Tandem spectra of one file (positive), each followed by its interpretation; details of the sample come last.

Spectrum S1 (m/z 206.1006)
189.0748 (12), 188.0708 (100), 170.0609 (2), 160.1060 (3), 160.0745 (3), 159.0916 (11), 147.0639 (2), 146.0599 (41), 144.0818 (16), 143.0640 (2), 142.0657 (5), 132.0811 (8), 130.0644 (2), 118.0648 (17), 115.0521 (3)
Low-mass fragments fit 132.0811 C9H10N+, 118.0648 C8H8N+. No formula scored well. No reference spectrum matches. It comes off at 1.0 min.

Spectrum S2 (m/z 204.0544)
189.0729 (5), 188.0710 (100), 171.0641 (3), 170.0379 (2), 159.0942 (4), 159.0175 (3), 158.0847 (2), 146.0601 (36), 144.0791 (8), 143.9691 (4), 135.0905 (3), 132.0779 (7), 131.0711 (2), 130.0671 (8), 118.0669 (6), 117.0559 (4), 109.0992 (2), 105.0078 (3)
Reads as calcium adduct ion (CaC6H14NO4+). Estimated probability 0.66. It comes off at 1.1 min.

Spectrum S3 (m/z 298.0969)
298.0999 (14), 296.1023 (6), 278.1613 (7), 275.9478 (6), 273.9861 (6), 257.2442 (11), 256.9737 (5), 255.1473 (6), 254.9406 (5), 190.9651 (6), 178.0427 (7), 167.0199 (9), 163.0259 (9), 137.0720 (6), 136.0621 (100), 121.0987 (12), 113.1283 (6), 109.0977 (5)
Ion C11H16N5O3S+, likely [M+H]+ of C11H15N5O3S; structure open. Estimated probability 0.76. It comes off at 1.1 min.
Ranked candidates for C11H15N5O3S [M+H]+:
5'-methylthioadenosine, CSCC1OC(n2cnc3c(N)ncnc32)C(O)C1O (0.11)
CSC1C(O)C(CO)OC1n1cnc2c(N)ncnc21 (0.08)
other (0.81)
Annotated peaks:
136.0621 C5H6N5+
167.0199 C5H3N4O3+
178.0427 C8H8N3S+
298.0999 C11H16N5O3S+ (precursor)

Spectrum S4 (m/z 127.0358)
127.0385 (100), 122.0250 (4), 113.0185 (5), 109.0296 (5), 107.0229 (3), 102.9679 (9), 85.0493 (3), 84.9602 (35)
Likely inorganic or metal-containing ion. A better scan would help confirm this. Estimated probability 0.78. It comes off at 1.2 min.

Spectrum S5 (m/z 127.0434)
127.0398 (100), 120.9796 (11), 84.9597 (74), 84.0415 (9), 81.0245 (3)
Likely inorganic or metal-containing ion. Estimated probability 0.80. It comes off at 1.2 min.

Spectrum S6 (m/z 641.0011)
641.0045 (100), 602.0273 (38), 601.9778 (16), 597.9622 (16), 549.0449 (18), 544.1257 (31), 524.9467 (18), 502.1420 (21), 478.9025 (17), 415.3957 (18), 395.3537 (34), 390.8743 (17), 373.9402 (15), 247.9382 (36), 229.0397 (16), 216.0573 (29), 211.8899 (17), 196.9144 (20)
Likely inorganic or metal-containing ion. Estimated probability 0.65. It comes off at 1.2 min.

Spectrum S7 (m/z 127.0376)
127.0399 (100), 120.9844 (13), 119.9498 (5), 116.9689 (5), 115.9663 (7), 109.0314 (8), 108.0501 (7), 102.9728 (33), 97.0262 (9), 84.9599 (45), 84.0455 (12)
Likely inorganic or metal-containing ion. Estimated probability 0.80. It comes off at 1.3 min.

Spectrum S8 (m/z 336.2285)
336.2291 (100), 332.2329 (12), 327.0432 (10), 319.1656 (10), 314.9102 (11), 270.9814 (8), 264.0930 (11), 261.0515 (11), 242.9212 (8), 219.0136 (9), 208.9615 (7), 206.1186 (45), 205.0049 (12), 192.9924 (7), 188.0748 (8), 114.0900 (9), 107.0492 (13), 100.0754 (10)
Ion formula C18H30N3O3+; adduct and structure open. A better scan would help confirm this. It comes off at 1.4 min.

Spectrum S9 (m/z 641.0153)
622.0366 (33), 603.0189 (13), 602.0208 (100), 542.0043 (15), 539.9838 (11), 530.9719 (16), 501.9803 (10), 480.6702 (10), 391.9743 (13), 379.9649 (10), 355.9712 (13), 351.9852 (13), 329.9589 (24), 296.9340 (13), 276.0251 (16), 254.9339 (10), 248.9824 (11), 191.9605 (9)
Likely inorganic or metal-containing ion. Estimated probability 0.65. It comes off at 1.5 min.

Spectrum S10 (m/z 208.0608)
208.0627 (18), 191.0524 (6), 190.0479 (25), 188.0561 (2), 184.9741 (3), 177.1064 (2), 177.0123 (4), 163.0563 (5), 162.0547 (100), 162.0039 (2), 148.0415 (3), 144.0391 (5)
Ion C10H10NO4+, likely [M+H]+ of C10H9NO4; structure open. A better scan would help confirm this. Estimated probability 0.92. It comes off at 1.5 min.
Ranked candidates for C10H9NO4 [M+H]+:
2-(6-hydroxy-2-oxo-1,3-dihydroindol-3-yl)acetic acid, O=C(O)CC1C(=O)Nc2cc(O)ccc21 (0.15)
2-(5-hydroxy-2-oxo-1,3-dihydroindol-3-yl)acetic acid, O=C(O)CC1C(=O)Nc2ccc(O)cc21 (in silico) (0.06)
other (0.79)
Annotated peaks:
162.0547 C9H8NO2+ (CH2O2 lost)
208.0627 C10H10NO4+ (precursor)

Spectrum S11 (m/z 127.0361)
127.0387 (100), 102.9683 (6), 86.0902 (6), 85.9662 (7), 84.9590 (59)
Likely inorganic or metal-containing ion. A better scan would help confirm this. Estimated probability 0.72. It comes off at 1.7 min.

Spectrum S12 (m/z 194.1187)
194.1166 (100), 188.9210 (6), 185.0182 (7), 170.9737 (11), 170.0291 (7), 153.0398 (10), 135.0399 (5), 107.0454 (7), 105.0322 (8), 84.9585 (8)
Ion formula probably C11H16NO2+. A better scan would help confirm this. It comes off at 1.9 min.

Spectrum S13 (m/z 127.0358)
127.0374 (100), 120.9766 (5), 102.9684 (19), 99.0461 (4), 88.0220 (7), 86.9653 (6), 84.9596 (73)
Likely inorganic or metal-containing ion. A better scan would help confirm this. Estimated probability 0.77. It comes off at 2.1 min.

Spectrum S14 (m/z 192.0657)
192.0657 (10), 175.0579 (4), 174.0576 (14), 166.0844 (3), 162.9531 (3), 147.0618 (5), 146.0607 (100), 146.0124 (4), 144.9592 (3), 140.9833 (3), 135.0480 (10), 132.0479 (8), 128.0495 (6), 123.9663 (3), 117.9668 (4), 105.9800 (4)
Tentatively (2-oxo-2,3-dihydro-1H-indol-3-yl)acetic acid, O=C(O)CC1C(O)=Nc2ccccc21 (C10H9NO3, [M+H]+). A better scan would help confirm this. Estimated probability 0.57. It comes off at 2.2 min.
Ranked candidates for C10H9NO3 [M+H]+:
(2-oxo-2,3-dihydro-1H-indol-3-yl)acetic acid, O=C(O)CC1C(O)=Nc2ccccc21 (0.57)
5-hydroxyindole-3-acetic acid, O=C(O)Cc1c[nH]c2ccc(O)cc12 (0.04)
other (0.39)
Annotated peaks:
128.0495 C9H6N+ (CH2O2 + H2O lost)
146.0607 C9H8NO+ (CH2O2 lost)
192.0657 C10H10NO3+ (precursor)

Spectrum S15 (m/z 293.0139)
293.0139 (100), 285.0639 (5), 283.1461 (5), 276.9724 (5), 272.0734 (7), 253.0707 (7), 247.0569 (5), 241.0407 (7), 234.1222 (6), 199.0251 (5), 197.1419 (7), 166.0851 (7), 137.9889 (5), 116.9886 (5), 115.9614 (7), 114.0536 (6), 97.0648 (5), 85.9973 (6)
Ion formula probably C9H10N4NaO2S2+. A better scan would help confirm this. It comes off at 2.2 min.

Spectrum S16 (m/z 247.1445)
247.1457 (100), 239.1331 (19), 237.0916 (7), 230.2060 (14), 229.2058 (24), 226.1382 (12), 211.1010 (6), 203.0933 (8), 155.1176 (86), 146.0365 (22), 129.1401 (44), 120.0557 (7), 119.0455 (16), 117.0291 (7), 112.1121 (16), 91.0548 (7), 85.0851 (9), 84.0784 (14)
Ion formula probably C14H19N2O2+. A better scan would help confirm this. It comes off at 2.5 min.

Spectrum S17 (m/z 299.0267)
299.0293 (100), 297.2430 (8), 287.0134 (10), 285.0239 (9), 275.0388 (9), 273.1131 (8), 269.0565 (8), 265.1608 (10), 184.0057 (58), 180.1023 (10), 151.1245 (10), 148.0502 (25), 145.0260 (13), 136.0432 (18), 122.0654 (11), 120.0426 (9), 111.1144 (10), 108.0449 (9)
Low-mass fragments fit 108.0449 C6H6NO+. Candidate ion formulas, none certain: C10H11N4O3S2+ 0.18. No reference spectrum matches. It comes off at 2.5 min.

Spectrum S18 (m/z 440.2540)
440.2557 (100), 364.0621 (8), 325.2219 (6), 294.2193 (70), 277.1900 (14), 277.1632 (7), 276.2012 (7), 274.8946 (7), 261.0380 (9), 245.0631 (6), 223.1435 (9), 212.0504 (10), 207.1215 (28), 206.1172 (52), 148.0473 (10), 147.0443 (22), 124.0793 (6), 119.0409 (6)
Ion C25H34N3O4+, likely [M+H]+ of C25H33N3O4; structure open. Estimated probability 0.83. It comes off at 2.6 min.
Ranked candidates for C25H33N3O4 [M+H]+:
O=C(C=Cc1ccc(O)cc1)NCCCCNCCCNC(=O)CCc1ccc(O)cc1 (in silico) (0.13)
other (0.87)
Annotated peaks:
147.0443 C9H7O2+
206.1172 C12H16NO2+
223.1435 C12H19N2O2+
277.1900 C16H25N2O2+
440.2557 C25H34N3O4+ (precursor)

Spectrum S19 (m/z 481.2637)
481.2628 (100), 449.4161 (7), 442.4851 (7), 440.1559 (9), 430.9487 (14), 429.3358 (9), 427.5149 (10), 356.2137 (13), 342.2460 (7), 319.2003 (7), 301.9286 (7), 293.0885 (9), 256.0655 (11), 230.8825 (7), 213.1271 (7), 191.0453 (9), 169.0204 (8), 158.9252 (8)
Ion formula probably C20H42NaO11+. Another ion of the same compound would help confirm this. It comes off at 2.6 min.

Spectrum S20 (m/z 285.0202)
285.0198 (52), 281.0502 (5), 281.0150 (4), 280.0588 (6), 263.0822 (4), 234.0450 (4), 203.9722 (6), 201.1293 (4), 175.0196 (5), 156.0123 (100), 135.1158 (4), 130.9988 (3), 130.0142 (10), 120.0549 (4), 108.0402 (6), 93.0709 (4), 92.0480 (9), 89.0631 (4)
Tentatively Sulfachloropyridazine, Nc1ccc(S(=O)(=O)Nc2ccc(Cl)nn2)cc1 (C10H9ClN4O2S, [M+H]+). Class: Benzene and substituted derivatives. Estimated probability 0.58. It comes off at 2.6 min.
Ranked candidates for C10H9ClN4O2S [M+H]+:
Sulfachloropyridazine, Nc1ccc(S(=O)(=O)Nc2ccc(Cl)nn2)cc1 (0.58)
Sulfaclozine, Nc1ccc(S(=O)(=O)Nc2cncc(Cl)n2)cc1 (0.35)
sulfachlorpyrazine, Nc1ccc(S(=O)(=O)Nc2cnc(Cl)cn2)cc1 (0.03)
other (0.04)
Annotated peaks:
156.0123 C6H6NO2S+
285.0198 C10H10ClN4O2S+ (precursor)

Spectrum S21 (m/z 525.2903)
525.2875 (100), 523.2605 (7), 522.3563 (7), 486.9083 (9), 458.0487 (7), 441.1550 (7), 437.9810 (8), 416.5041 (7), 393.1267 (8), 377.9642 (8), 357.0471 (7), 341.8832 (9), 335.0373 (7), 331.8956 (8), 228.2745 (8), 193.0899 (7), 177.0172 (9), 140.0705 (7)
Ion formula probably C22H46NaO12+. Another ion of the same compound would help confirm this. It comes off at 2.7 min.

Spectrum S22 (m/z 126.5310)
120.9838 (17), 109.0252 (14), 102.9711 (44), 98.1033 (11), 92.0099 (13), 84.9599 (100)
Likely inorganic or metal-containing ion. Estimated probability 0.80. It comes off at 2.7 min.

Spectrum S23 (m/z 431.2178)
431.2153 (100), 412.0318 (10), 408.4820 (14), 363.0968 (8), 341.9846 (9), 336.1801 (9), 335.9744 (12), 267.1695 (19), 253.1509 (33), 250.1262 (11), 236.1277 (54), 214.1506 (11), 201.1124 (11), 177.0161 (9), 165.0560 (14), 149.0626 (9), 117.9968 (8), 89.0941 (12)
Ion formula probably C23H31N2O6+. It comes off at 2.8 min.

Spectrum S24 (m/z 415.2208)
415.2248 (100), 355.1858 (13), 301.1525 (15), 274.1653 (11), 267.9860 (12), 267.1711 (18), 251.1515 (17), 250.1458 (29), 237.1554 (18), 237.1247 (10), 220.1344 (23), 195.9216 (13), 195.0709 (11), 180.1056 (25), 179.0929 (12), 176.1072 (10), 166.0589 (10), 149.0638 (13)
Ion formula probably C23H31N2O5+. A better scan would help confirm this. It comes off at 3.1 min.

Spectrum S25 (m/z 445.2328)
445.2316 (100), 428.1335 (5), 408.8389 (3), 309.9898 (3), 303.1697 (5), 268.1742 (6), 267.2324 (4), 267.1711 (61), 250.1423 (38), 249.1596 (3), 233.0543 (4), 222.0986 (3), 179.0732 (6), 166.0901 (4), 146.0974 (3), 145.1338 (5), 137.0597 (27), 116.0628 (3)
Ion C24H33N2O6+, likely [M+H]+ of C24H32N2O6; structure open. Estimated probability 0.77. It comes off at 3.1 min.
Ranked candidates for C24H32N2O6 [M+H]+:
JBIR-94, COc1cc(CCC(=O)NCCCCNC(=O)CCc2ccc(O)c(OC)c2)ccc1O (0.43)
other (0.57)
Annotated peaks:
137.0597 C8H9O2+
145.1338 C7H17N2O+
146.0974 C10H12N+
179.0732 C13H9N+•
249.1596 C14H21N2O2+
267.1711 C14H23N2O3+
303.1697 C17H23N2O3+
445.2316 C24H33N2O6+ (precursor)

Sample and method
Organism: Homo sapiens
MS platform: impact
Preparation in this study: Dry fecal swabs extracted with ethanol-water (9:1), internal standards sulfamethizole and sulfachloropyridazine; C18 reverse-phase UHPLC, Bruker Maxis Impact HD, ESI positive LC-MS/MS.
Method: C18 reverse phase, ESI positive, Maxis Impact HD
Extract: ethanol-water (9:1)
Time: day 12
Clinical group: healthy
Material: feces
Title: Malawi Legume Study
Keywords: Stool, metabolomics
MassIVE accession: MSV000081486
